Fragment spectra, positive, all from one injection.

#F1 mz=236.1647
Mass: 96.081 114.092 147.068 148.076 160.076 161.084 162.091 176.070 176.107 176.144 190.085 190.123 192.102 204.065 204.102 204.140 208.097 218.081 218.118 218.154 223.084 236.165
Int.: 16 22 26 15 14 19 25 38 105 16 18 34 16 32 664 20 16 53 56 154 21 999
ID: Tentative composition C14H22NO2+. Retention time: 4.0 min.

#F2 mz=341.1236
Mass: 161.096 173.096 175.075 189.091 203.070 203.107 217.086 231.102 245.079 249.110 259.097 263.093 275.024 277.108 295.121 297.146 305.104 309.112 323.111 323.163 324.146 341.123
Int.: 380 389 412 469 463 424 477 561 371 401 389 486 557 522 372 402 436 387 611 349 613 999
assignment: [C11H13O+ loss of C5H8O7] - [C11H11O2+ loss of C5H10O6] [C12H13O2+ loss of C4H8O6] [C12H11O3+ loss of C4H10O5] [C13H15O2+ loss of C3H6O6] [C13H13O3+ loss of C3H8O5] [C14H15O3+ loss of C2H6O5] - - [C15H15O4+ loss of CH6O4] - - [C15H17O5+ loss of CH2O2 + H2O] - - - - - - - [C16H21O8+ precursor]
ID: Tentative composition C16H21O8+. Retention time: 4.0 min.

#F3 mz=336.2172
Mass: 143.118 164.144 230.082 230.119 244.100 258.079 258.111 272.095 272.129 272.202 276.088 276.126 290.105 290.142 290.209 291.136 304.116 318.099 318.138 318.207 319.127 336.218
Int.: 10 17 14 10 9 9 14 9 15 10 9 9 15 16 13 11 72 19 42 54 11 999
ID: Tentative composition C19H30NO4+. This scan alone may not settle the call. Retention time: 4.0 min.

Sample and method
Source given for the study: environmental samples
MS platform: Q Exactive
Preparation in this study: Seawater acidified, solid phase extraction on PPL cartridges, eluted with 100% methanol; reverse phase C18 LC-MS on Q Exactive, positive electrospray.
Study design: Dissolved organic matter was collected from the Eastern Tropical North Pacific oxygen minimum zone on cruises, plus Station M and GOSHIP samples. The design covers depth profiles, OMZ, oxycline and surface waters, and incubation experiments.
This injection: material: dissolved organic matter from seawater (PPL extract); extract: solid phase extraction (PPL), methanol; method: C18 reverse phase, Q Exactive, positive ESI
Study: Lab ETNP 2017 and 2018
